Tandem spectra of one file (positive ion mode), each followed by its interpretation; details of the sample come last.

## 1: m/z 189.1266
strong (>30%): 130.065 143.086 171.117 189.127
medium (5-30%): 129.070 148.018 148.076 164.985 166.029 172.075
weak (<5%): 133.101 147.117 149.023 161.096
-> Likely formula C13H16O ([M+H]+, ion C13H17O+). Retention 4.5 min.

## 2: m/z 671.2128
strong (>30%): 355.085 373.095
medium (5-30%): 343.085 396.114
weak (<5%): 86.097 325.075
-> No formula scored well. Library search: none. Retention 3.8 min.

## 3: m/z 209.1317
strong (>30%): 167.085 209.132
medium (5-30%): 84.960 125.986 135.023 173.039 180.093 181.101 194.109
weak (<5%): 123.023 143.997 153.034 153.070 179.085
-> Tentative composition C16H17+. Retention 5.1 min.
Annotated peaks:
- 153.070 C12H9+ loss of C4H8
- 167.085 C13H11+ loss of C3H6
- 179.085 C14H11+ loss of C2H6
- 180.093 C14H12+•
- 181.101 C14H13+ loss of C2H4
- 194.109 C15H14+•
- 209.132 C16H17+ precursor

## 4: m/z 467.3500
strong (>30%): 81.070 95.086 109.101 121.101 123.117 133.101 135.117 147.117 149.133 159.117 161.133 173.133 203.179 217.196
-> The ion is C31H47O3+. This scan alone may not settle the call. Retention 5.9 min.
Annotated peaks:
- 81.070 C6H9+
- 95.086 C7H11+
- 109.101 C8H13+
- 121.101 C9H13+
- 123.117 C9H15+
- 133.101 C10H13+
- 135.117 C10H15+
- 147.117 C11H15+
- 149.133 C11H17+
- 159.117 C12H15+
- 161.133 C12H17+
- 173.133 C13H17+
- 203.179 C15H23+
- 217.196 C16H25+

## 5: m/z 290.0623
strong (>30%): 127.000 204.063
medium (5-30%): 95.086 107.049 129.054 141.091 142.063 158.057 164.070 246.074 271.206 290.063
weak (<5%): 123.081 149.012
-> Tentative composition C12H13NNaO6+. Retention 3.6 min.
Annotated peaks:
- 95.086 C7H11+ loss of C5H2NNaO6
- 107.049 C7H7O+ loss of C5H6NNaO5
- 127.000 C3H4NaO4+ loss of C9H9NO2
- 129.054 C6H9O3+ loss of C6H4NNaO3
- 142.063 C8H9NNa+ loss of C4H4O6
- 158.057 C8H9NNaO+ loss of C4H4O5
- 164.070 C9H10NO2+ loss of C3H3NaO4
- 204.063 C9H11NNaO3+ loss of C3H2O3
- 246.074 C11H13NNaO4+ loss of CO2
- 290.063 C12H13NNaO6+ precursor

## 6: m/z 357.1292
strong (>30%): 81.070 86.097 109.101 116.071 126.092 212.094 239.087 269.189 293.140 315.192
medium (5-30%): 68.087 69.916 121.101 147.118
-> Small ions: 126.092 C7H12NO+, 121.101 C9H13+, 116.071 C5H10NO2+, 109.101 C8H13+, 86.097 C5H12N+, 81.070 C6H9+. No formula scored well. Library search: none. Retention 3.8 min.

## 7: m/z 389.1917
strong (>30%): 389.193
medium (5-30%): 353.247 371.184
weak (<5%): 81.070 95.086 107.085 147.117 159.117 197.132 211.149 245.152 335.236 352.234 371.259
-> Tentative composition C20H30NaO6+. Retention 4.4 min.
Annotated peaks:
- 81.070 C6H9+
- 95.086 C7H11+
- 107.085 C8H11+
- 147.117 C11H15+
- 159.117 C12H15+
- 197.132 C15H17+ loss of C5H13NaO6
- 211.149 C16H19+ loss of C4H11NaO6
- 245.152 C16H21O2+ loss of C4H9NaO4
- 371.184 C20H28NaO5+ loss of H2O
- 389.193 C20H30NaO6+ precursor

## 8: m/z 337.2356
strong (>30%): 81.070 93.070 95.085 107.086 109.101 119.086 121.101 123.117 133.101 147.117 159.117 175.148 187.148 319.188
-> Likely formula C20H32O4 ([M+H]+, ion C20H33O4+). Retention 4.2 min.
Ranked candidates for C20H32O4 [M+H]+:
- C=C1CCC2C(C)(C(=O)O)CCCC2(C)C1CCC(=CCO)CO 0.06
- CC1(C(=O)O)CCCC2(C)C3CCC4CC3(CCC12)CC4(O)CO 0.04
- none of these 0.90
Annotated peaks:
- 81.070 C6H9+
- 93.070 C7H9+
- 95.085 C7H11+
- 107.086 C8H11+
- 109.101 C8H13+
- 119.086 C9H11+
- 121.101 C9H13+
- 123.117 C9H15+
- 133.101 C10H13+
- 147.117 C11H15+ loss of C9H18O4
- 159.117 C12H15+ loss of C8H18O4
- 175.148 C13H19+ loss of C7H14O4
- 187.148 C14H19+ loss of C6H14O4

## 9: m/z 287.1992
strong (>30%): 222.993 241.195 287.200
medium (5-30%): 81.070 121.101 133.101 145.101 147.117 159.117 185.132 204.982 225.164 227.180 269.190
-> The ion is C19H27O2+. Retention 4.9 min.
Annotated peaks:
- 81.070 C6H9+
- 121.101 C9H13+ loss of C10H14O2
- 133.101 C10H13+ loss of C9H14O2
- 145.101 C11H13+ loss of C8H14O2
- 147.117 C11H15+ loss of C8H12O2
- 159.117 C12H15+ loss of C7H12O2
- 185.132 C14H17+ loss of C5H10O2
- 225.164 C17H21+ loss of C2H6O2
- 227.180 C17H23+ loss of C2H4O2
- 241.195 C18H25+ loss of CH2O2
- 269.190 C19H25O+ loss of H2O
- 287.200 C19H27O2+ precursor

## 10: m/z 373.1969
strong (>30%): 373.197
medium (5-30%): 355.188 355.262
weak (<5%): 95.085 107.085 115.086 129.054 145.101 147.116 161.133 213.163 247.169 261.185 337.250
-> Likely formula C20H30O5 ([M+Na]+, ion C20H30NaO5+). Retention 5.6 min.
Annotated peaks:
- 95.085 C7H11+
- 107.085 C8H11+
- 129.054 C6H9O3+
- 145.101 C11H13+
- 147.116 C11H15+
- 161.133 C12H17+
- 213.163 C16H21+ loss of C4H9NaO5
- 247.169 C16H23O2+ loss of C4H7NaO3
- 261.185 C17H25O2+ loss of C3H5NaO3
- 355.188 C20H28NaO4+ loss of H2O
- 373.197 C20H30NaO5+ precursor

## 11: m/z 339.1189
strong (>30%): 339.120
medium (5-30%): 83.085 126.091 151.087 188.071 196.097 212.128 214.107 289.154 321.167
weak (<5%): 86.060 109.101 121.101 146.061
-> The ion is C18H20NaO5+. Another ion of the same compound would help confirm this. Retention 3.7 min.

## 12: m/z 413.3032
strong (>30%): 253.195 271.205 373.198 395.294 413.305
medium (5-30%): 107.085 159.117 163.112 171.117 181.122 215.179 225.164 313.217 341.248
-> Likely formula C27H44O5 ([M+H-2H2O]+, ion C27H41O3+). Class: Steroids and steroid derivatives. Retention 5.2 min.
Annotated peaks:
- 107.085 C8H11+
- 159.117 C12H15+
- 163.112 C11H15O+
- 171.117 C13H15+
- 181.122 C11H17O2+
- 215.179 C16H23+ loss of C11H18O3
- 225.164 C17H21+ loss of C10H20O3
- 253.195 C19H25+ loss of C8H16O3
- 271.205 C19H27O+ loss of C8H14O2
- 313.217 C21H29O2+ loss of C6H12O
- 341.248 C23H33O2+ loss of C4H8O
- 395.294 C27H39O2+ loss of H2O
- 413.305 C27H41O3+ precursor

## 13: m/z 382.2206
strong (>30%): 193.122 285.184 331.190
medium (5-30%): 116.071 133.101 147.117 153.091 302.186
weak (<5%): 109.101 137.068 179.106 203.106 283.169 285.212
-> Likely formula C20H28O6 ([M+NH4]+, ion C20H32NO6+). Retention 5.7 min.
Annotated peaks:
- 109.101 C8H13+
- 133.101 C10H13+
- 147.117 C11H15+
- 153.091 C9H13O2+
- 193.122 C12H17O2+ loss of C8H15NO4
- 203.106 C13H15O2+ loss of C7H17NO4
- 285.184 C19H25O2+ loss of CH7NO4

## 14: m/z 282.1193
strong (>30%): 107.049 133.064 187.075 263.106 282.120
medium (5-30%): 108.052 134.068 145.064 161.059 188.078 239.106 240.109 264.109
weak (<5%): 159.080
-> Tentative composition C18H17O3+. What was isolated is the M+1 isotope of that ion. Retention 3.8 min.

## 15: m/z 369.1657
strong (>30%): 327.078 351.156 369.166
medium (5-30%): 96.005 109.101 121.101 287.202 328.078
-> Tentative composition C20H26NaO5+. Retention 5.2 min.
Annotated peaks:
- 109.101 C8H13+
- 121.101 C9H13+
- 351.156 C20H24NaO4+ loss of H2O
- 369.166 C20H26NaO5+ precursor

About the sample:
Species: Mandrillus sphinx
MS platform: Q Exactive
Material: feces
Extract: 50% methanol
Method: LC-MS/MS, Q Exactive, DDA
Dataset: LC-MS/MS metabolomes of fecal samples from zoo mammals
Tags: Feces
